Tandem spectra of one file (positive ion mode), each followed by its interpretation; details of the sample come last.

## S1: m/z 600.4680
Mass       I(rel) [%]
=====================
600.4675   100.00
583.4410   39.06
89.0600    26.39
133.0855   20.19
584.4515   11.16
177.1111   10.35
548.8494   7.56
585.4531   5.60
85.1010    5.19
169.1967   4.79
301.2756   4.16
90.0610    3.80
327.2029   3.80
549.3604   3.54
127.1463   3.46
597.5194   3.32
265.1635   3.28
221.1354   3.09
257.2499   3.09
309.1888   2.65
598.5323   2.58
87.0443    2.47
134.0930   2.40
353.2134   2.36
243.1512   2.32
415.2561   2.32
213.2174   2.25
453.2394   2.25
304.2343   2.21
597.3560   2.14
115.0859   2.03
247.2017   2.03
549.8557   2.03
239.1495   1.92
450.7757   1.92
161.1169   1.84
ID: [M+NH4]+ of C30H62O10; a weak lead is Polidocanol, CCCCCCCCCCCCOCCOCCOCCOCCOCCOCCOCCOCCOCCO or something close to it. A better scan would help confirm this. (p = 0.58). Observed at 6.5 min.
Structure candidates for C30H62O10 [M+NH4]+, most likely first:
- Polidocanol, CCCCCCCCCCCCOCCOCCOCCOCCOCCOCCOCCOCCOCCO 0.58
- CCCCCCOCCOCCOCCOCCOCCOCCOCCOCCOCCOCCCCCC 0.05
- CCCCCCCCCCCCC(O)COCCOCCOCCOCCOCCOCCOCCOCCO 0.03
- CCCCCCCOCCOCCOCCOCCOCCOCCOCCOCCOCCOCCCCC 0.03
- not listed 0.31
Peak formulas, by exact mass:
- 85.1010 = C6H13+
- 87.0443 = C4H7O2+
- 89.0600 = C4H9O2+
- 127.1463 = C9H19+
- 133.0855 = C6H13O3+
- 161.1169 = C8H17O3+
- 265.1635 = C12H25O6+
- 301.2756 = C21H35N+•
- 309.1888 = C14H29O7+
- 583.4410 = C30H63O10+ loss of NH3
- 600.4675 = C30H66NO10+ (precursor)

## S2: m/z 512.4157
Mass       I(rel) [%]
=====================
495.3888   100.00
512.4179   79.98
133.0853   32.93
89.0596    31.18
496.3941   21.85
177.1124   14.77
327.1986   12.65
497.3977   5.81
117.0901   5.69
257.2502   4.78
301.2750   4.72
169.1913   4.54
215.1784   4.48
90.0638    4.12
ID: Mass differences fit NH3 to 495.3888. By mass alone: 89.0596 C4H9O2+. Commonly read as 89.0596 (polyethylene glycol unit), though other structures fit. Observed at 6.6 min.

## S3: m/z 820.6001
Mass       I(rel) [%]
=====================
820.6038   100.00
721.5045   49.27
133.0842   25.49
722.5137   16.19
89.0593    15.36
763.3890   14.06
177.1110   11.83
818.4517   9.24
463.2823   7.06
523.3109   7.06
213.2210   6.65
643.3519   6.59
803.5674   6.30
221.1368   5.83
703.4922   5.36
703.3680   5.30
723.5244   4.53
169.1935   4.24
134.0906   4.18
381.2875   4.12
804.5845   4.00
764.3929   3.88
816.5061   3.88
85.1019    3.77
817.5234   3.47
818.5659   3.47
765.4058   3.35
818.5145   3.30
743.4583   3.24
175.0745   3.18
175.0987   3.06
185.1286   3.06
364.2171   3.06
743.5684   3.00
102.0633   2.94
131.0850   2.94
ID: Mass differences fit NH3 to 803.5674. By mass alone: 169.1935 C12H25+, 131.0850 C10H11+, 89.0593 C4H9O2+, 85.1019 C6H13+. Commonly read as 89.0593 (polyethylene glycol unit), though other structures fit. Observed at 6.5 min.

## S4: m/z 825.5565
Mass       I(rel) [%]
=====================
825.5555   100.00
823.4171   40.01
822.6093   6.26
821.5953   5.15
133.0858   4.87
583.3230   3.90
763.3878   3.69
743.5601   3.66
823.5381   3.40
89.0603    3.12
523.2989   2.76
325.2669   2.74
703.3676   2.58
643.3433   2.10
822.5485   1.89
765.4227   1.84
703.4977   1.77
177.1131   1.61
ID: Ion formula probably C40H82NaO15+. Another ion of the same compound would help confirm this. Observed at 6.5 min.

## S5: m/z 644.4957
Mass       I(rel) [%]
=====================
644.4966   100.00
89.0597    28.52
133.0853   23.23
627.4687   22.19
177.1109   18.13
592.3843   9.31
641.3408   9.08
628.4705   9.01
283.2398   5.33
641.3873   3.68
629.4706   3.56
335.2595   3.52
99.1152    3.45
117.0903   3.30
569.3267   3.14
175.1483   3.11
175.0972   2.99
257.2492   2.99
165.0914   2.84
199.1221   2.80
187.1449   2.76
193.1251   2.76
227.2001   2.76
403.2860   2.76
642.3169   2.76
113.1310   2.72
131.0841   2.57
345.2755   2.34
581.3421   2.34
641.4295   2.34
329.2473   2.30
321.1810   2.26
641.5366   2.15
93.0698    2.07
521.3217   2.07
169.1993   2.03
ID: Mass differences fit NH3 to 627.4687. By mass alone: 113.1310 C8H17+, 93.0698 C7H9+, 89.0597 C4H9O2+. Commonly read as 89.0597 (polyethylene glycol unit), though other structures fit. Observed at 6.5 min.

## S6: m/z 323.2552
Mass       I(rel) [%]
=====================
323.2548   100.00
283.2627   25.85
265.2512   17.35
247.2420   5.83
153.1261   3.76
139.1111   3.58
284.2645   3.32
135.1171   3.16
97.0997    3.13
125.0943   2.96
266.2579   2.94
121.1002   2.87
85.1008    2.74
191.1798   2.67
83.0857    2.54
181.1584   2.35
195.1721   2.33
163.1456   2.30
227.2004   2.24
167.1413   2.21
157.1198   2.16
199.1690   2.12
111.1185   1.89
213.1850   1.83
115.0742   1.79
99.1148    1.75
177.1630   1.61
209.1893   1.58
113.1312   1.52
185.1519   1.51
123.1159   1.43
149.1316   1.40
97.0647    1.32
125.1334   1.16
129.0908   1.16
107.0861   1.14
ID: Ion formula probably C18H36NaO3+. (p = 0.85). Observed at 6.4 min.
Peak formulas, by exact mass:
- 83.0857 = C6H11+
- 85.1008 = C6H13+
- 97.0647 = C6H9O+
- 97.0997 = C7H13+
- 107.0861 = C8H11+
- 113.1312 = C8H17+
- 115.0742 = C6H11O2+
- 121.1002 = C9H13+
- 123.1159 = C9H15+
- 129.0908 = C7H13O2+
- 135.1171 = C10H15+
- 139.1111 = C9H15O+
- 149.1316 = C11H17+
- 153.1261 = C10H17O+
- 167.1413 = C11H19O+
- 177.1630 = C13H21+
- 181.1584 = C12H21O+
- 185.1519 = C11H21O2+
- 199.1690 = C12H23O2+
- 209.1893 = C14H25O+
- 213.1850 = C13H25O2+
- 227.2004 = C14H27O2+ loss of C4H9NaO
- 247.2420 = C18H31+ loss of H5NaO3
- 265.2512 = C18H33O+ loss of H3NaO2
- 283.2627 = C18H35O2+ loss of HNaO
- 323.2548 = C18H36NaO3+ (precursor)

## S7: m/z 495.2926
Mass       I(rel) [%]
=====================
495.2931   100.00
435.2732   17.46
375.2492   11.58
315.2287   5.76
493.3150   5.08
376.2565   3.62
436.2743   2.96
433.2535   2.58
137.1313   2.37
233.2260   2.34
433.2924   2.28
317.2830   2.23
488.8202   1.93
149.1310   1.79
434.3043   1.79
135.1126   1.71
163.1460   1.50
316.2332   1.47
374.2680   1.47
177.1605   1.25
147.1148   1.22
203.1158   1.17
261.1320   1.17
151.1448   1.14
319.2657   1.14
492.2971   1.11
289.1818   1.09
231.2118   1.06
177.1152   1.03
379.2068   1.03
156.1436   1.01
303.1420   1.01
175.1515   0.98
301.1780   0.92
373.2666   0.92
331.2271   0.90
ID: Ion formula probably C25H44NaO8+. A better scan would help confirm this. (p = 0.83). Observed at 6.6 min.
Peak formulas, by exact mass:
- 137.1313 = C10H17+
- 149.1310 = C11H17+
- 233.2260 = C17H29+
- 261.1320 = C12H21O6+
- 301.1780 = C17H26NaO3+
- 315.2287 = C19H32NaO2+
- 317.2830 = C22H37O+
- 379.2068 = C19H32NaO6+
- 433.2924 = C24H42NaO5+ loss of CH2O3
- 435.2732 = C25H39O6+ loss of H5NaO2
- 495.2931 = C25H44NaO8+ (precursor)

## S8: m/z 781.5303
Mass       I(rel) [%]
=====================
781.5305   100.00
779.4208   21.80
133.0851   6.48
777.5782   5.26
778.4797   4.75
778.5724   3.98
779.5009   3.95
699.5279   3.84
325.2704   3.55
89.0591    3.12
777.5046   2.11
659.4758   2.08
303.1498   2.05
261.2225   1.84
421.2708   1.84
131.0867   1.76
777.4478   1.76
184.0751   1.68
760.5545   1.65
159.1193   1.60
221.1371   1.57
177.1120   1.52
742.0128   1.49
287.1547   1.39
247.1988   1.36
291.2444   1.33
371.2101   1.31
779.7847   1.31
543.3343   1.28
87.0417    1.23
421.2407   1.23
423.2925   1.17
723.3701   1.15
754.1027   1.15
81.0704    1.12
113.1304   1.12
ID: Ion formula probably C38H78NaO14+. Another ion of the same compound would help confirm this. Observed at 6.5 min.

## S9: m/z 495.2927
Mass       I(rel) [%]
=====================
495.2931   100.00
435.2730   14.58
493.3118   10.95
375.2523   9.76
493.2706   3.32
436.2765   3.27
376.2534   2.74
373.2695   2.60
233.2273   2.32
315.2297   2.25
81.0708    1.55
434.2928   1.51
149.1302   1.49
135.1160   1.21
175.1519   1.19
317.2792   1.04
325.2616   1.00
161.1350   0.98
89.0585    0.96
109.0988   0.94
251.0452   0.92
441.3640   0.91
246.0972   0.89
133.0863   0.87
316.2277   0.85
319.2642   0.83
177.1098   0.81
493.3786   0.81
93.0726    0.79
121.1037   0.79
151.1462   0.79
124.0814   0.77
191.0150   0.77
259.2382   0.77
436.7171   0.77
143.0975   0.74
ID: Ion formula probably C25H44NaO8+. A better scan would help confirm this. (p = 0.83). Observed at 6.7 min.
Peak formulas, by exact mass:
- 89.0585 = C4H9O2+
- 133.0863 = C6H13O3+
- 135.1160 = C10H15+
- 191.0150 = C4H8NaO7+
- 315.2297 = C19H32NaO2+
- 317.2792 = C20H38NaO+
- 375.2523 = C23H35O4+
- 435.2730 = C25H39O6+ loss of H5NaO2
- 495.2931 = C25H44NaO8+ (precursor)

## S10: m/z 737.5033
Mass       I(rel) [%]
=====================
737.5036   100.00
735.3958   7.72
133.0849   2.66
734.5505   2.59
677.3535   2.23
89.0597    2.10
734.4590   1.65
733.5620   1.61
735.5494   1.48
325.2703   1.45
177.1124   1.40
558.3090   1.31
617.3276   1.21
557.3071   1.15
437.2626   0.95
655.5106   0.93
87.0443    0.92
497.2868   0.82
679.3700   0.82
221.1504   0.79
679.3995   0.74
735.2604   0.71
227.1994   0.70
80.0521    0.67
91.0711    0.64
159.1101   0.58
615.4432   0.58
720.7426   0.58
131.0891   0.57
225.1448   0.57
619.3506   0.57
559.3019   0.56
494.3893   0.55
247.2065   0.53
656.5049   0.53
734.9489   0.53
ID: Ion formula probably C36H74NaO13+. Another ion of the same compound would help confirm this. Observed at 6.5 min.

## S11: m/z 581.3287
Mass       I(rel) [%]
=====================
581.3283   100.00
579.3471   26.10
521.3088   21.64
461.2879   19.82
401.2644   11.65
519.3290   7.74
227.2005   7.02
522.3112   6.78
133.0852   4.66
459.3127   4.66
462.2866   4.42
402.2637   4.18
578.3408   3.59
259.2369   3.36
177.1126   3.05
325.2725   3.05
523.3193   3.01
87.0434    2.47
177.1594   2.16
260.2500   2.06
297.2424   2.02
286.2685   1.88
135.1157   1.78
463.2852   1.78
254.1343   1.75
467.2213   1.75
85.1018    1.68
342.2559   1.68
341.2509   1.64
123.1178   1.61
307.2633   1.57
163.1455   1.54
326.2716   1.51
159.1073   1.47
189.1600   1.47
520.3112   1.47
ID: Ion formula probably C29H50NaO10+. (p = 0.57). Observed at 6.6 min.
Peak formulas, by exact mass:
- 85.1018 = C6H13+
- 87.0434 = C4H7O2+
- 133.0852 = C6H13O3+
- 135.1157 = C10H15+
- 227.2005 = C14H27O2+
- 297.2424 = C18H33O3+
- 307.2633 = C20H35O2+
- 325.2725 = C20H37O3+
- 401.2644 = C23H38NaO4+
- 467.2213 = C22H36NaO9+
- 519.3290 = C28H48NaO7+ loss of CH2O3
- 523.3193 = C27H48NaO8+ loss of C2H2O2
- 581.3283 = C29H50NaO10+ (precursor)

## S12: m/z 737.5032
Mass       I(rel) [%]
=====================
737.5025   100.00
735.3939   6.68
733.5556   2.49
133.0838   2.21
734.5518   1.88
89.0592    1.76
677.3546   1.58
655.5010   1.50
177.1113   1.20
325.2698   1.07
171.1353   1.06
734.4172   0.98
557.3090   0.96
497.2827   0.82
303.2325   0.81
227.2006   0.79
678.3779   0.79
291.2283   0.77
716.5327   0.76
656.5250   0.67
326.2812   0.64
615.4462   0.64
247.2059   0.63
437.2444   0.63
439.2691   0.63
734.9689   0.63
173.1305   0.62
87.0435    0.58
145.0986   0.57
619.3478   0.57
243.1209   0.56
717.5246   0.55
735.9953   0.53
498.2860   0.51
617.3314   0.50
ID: Ion formula probably C36H74NaO13+. Another ion of the same compound would help confirm this. Observed at 6.5 min.

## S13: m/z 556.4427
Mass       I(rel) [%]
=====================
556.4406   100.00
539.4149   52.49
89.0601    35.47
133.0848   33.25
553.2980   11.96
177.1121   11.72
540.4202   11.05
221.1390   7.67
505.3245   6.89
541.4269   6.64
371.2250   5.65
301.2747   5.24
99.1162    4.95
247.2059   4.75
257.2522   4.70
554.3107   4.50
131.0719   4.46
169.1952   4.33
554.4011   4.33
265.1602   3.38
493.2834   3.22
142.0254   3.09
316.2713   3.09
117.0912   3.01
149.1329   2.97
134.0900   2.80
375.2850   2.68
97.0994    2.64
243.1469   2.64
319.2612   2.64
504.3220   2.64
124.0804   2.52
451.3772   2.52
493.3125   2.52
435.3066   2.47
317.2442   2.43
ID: [M+NH4]+ of C28H58O9; a weak lead is Octaethylene glycol monododecyl ether, CCCCCCCCCCCCOCCOCCOCCOCCOCCOCCOCCOCCO or something close to it. (p = 0.60). Observed at 6.5 min.
Structure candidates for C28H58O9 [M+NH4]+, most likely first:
- Octaethylene glycol monododecyl ether, CCCCCCCCCCCCOCCOCCOCCOCCOCCOCCOCCOCCO 0.60
- not listed 0.40
Peak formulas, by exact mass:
- 89.0601 = C4H9O2+
- 99.1162 = C7H15+
- 117.0912 = C6H13O2+
- 133.0848 = C6H13O3+
- 169.1952 = C12H25+
- 221.1390 = C13H19NO2+•
- 247.2059 = C17H27O+
- 371.2250 = C16H35O9+
- 539.4149 = C28H59O9+ loss of NH3
- 556.4406 = C28H62NO9+ (precursor)

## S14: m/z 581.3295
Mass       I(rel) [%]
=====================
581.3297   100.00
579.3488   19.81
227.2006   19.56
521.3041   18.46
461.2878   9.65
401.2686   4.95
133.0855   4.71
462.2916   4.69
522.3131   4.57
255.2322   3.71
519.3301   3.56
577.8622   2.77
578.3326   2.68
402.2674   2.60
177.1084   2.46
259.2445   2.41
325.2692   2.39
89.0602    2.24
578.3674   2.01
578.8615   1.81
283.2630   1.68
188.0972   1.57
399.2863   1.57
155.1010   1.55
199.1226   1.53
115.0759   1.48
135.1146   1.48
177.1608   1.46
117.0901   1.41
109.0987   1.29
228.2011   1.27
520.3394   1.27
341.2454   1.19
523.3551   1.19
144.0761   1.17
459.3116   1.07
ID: Ion formula probably C31H49O10+. A better scan would help confirm this. Observed at 6.7 min.

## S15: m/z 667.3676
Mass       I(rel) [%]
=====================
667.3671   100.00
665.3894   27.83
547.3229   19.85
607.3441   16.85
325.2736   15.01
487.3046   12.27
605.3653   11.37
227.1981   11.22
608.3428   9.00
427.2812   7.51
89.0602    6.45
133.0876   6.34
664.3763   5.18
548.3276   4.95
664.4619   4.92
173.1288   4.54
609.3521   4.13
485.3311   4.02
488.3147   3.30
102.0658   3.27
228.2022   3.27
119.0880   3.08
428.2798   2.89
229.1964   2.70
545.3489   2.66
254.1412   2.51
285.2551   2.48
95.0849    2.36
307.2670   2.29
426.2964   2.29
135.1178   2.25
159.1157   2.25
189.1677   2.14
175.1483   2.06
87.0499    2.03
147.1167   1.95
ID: Mass differences fit C2H4O2 to 607.3441, C6H12O6 to 487.3046. By mass alone: 159.1157 C12H15+, 147.1167 C11H15+, 95.0849 C7H11+, 89.0602 C4H9O2+. Commonly read as 89.0602 (polyethylene glycol unit), though other structures fit. Observed at 6.6 min.

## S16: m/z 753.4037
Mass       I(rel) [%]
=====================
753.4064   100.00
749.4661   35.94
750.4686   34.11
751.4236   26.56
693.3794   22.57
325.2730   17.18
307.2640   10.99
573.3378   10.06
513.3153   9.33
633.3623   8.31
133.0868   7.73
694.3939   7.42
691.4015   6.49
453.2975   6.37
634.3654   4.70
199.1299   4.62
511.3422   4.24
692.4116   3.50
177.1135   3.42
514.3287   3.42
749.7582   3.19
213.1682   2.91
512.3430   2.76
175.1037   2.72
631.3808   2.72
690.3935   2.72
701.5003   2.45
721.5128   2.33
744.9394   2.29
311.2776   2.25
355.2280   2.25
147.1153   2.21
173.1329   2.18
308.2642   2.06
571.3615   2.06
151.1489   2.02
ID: Mass differences fit C2H4O2 to 693.3794, C6H12O6 to 573.3378. Observed at 6.7 min.

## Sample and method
Source: Homo sapiens
Instrument: maXis
Study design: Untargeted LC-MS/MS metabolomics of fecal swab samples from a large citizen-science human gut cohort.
Clinical group: healthy
Extract: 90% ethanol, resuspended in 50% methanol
Material: feces
Data set: AmericanGut3K dataset
